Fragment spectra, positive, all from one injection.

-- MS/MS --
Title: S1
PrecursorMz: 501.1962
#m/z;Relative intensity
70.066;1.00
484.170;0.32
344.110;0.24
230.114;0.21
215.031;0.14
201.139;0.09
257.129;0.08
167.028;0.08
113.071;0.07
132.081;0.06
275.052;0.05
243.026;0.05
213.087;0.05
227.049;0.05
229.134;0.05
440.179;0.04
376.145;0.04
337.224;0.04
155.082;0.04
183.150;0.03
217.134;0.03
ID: Precursor loses NH3 to 484.170. Low-mass fragments fit 132.081 C9H10N+, 113.071 C5H9N2O+. Formula: undetermined. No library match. Retention 7.1 min.

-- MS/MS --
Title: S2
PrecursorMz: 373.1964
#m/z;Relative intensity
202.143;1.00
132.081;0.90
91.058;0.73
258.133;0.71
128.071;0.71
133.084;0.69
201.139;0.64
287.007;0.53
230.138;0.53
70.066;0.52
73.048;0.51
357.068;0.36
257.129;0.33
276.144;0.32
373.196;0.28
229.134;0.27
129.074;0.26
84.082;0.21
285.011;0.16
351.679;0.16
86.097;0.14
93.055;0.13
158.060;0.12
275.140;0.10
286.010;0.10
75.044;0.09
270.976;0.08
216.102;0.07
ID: Low-mass fragments fit 158.060 C10H8NO+, 132.081 C9H10N+, 128.071 C6H10NO2+, 93.055 C3H9O3+, 86.097 C5H12N+, 84.082 C5H10N+, 75.044 C3H7O2+. Commonly read as 84.082 (lysine or pipecolate immonium), though other structures fit. Formula: undetermined. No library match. Retention 7.7 min.

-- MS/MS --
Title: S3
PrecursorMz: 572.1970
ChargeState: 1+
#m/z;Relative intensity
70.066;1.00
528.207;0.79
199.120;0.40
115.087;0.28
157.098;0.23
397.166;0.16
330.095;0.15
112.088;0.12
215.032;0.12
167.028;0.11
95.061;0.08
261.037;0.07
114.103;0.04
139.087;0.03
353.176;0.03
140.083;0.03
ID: Precursor loses CO2 to 528.207. Low-mass fragments fit 157.098 C7H13N2O2+, 115.087 C5H11N2O+, 112.088 C5H10N3+, 95.061 C5H7N2+. Formula: undetermined. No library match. Retention 7.1 min.

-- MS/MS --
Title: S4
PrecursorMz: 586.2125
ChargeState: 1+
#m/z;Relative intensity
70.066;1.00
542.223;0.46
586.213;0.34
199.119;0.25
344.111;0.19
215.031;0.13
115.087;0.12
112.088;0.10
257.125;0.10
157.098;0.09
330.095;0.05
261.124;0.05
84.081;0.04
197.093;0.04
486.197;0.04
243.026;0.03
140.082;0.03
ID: Precursor loses CO2 to 542.223. Low-mass fragments fit 157.098 C7H13N2O2+, 115.087 C5H11N2O+, 112.088 C5H10N3+. Formula: undetermined. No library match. Retention 7.9 min.

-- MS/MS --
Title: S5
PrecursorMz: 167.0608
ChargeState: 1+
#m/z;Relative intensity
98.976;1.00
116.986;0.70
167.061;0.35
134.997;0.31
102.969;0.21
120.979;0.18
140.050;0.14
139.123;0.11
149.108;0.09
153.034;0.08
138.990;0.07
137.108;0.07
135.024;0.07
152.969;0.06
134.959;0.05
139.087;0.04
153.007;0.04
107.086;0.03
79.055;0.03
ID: Precursor loses HCN to 140.050. Formula: undetermined. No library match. Retention 7.1 min.

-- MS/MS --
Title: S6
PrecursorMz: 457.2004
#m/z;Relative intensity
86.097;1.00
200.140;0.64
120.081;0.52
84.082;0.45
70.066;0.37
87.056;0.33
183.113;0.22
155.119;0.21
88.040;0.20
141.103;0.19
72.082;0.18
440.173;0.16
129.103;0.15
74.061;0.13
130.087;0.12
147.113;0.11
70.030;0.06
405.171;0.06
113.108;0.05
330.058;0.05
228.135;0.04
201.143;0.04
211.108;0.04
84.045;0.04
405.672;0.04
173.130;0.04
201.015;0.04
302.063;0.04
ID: Low-mass fragments fit 155.119 C8H15N2O+, 147.113 C6H15N2O2+, 141.103 C7H13N2O+, 130.087 C6H12NO2+, 129.103 C6H13N2O+, 120.081 C8H10N+, 113.108 C6H13N2+, 87.056 C3H7N2O+, 86.097 C5H12N+, 84.082 C5H10N+. Commonly read as 120.081 (phenylalanine immonium), 86.097 (leucine or isoleucine immonium), 84.082 (lysine or pipecolate immonium), though other structures fit. Tentative formulas, best first: C24H30ClN4O3+ 0.10. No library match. Retention 7.6 min.

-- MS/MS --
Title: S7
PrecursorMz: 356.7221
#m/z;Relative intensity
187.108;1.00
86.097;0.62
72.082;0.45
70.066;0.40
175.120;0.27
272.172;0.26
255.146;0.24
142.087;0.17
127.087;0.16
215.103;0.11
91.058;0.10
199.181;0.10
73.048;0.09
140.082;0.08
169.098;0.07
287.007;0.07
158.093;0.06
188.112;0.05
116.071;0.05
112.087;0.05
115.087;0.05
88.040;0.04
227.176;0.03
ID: Low-mass fragments fit 142.087 C7H12NO2+, 140.082 C6H10N3O+, 127.087 C6H11N2O+, 116.071 C5H10NO2+, 86.097 C5H12N+. Commonly read as 86.097 (leucine or isoleucine immonium), though other structures fit. Formula: undetermined. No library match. Retention 7.6 min.

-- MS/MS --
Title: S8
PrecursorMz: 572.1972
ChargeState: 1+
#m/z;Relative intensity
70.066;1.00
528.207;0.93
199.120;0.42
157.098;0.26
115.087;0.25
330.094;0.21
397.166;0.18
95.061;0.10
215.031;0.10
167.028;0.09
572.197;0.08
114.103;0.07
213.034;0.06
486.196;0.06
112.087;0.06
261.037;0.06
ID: Precursor loses CO2 to 528.207. Low-mass fragments fit 157.098 C7H13N2O2+, 115.087 C5H11N2O+, 114.103 C5H12N3+, 112.087 C5H10N3+, 95.061 C5H7N2+. Formula: undetermined. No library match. Retention 7.8 min.

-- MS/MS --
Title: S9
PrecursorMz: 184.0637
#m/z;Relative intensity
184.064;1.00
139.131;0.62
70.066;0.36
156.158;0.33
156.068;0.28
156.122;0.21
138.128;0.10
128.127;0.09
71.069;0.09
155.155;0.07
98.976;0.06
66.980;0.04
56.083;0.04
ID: Precursor loses CO to 156.068. Formula: undetermined. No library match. Retention 7.1 min.

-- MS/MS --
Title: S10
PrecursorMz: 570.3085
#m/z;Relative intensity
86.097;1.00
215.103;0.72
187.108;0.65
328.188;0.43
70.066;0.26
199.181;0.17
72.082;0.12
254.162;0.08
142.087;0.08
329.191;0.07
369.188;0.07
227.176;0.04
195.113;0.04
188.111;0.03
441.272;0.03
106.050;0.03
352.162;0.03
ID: Low-mass fragments fit 142.087 C7H12NO2+, 86.097 C5H12N+. Commonly read as 86.097 (leucine or isoleucine immonium), though other structures fit. Formula: undetermined. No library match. Retention 7.9 min.

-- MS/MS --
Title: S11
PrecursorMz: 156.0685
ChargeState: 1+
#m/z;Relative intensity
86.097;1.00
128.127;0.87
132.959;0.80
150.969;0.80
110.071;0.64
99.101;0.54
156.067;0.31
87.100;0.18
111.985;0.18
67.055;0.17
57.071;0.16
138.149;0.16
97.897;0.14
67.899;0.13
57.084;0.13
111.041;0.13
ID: Formula: undetermined. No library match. Retention 6.9 min.

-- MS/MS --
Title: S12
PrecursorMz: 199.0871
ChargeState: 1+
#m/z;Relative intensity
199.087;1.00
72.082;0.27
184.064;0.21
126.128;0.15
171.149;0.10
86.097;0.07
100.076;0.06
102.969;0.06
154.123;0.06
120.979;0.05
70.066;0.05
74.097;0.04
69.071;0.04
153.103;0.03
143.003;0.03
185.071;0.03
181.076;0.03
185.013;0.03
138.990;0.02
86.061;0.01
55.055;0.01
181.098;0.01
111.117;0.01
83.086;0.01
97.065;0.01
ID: Likely formula C12H10N2O ([M+H]+, ion C12H11N2O+). Retention 7.4 min.

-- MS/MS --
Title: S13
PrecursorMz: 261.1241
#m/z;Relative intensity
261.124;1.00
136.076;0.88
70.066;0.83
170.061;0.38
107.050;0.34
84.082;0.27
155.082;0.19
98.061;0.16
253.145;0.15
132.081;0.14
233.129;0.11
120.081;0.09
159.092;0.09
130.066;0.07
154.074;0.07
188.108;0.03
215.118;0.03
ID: Likely cyclo(tyrosyl-prolyl), O=C1NC(Cc2ccc(O)cc2)C(=O)N2CCCC12 or a close isomer (C14H16N2O3, [M+H]+). Likely class: Carboxylic acids and derivatives. Retention 7.8 min.
Assigned peaks: 261.124 C14H17N2O3+ (precursor); 233.129 C13H17N2O2+ loss of CO; 170.061 C11H8NO+ loss of C3H9NO2; 159.092 C10H11N2+; 155.082 C7H11N2O2+; 136.076 C8H10NO+; 132.081 C9H10N+; 130.066 C9H8N+; 120.081 C8H10N+; 107.050 C7H7O+; 98.061 C5H8NO+; 84.082 C5H10N+; 70.066 C4H8N+
Structure candidates for C14H16N2O3 [M+H]+, most likely first: cyclo(tyrosyl-prolyl), O=C1NC(Cc2ccc(O)cc2)C(=O)N2CCCC12, p=73%; something else, p=27%

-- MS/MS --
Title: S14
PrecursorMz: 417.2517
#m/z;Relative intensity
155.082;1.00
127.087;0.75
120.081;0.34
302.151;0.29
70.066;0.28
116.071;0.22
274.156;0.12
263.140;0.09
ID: Low-mass fragments fit 155.082 C7H11N2O2+, 127.087 C6H11N2O+, 120.081 C8H10N+, 116.071 C5H10NO2+. Commonly read as 120.081 (phenylalanine immonium), though other structures fit. Formula: undetermined. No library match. Retention 7.1 min.

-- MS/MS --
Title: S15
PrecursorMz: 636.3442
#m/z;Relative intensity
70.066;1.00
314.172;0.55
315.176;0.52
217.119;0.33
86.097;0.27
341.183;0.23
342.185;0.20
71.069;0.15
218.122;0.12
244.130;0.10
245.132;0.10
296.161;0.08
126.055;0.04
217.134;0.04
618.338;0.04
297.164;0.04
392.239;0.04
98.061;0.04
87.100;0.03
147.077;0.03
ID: Likely formula C30H46N6O9 ([M+H]+, ion C30H47N6O9+). The selected precursor is its M+1 isotope peak. Retention 7.2 min.

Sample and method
Organism: Pseudomonas fluorescens
Instrument: Q Exactive
Preparation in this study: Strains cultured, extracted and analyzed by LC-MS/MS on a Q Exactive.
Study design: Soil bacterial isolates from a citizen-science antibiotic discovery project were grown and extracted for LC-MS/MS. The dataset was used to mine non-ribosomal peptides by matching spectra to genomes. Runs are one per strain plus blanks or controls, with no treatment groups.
Sample: strain: PgKB31
Dataset: Tiny Earth JGI strains Batch 1
MassIVE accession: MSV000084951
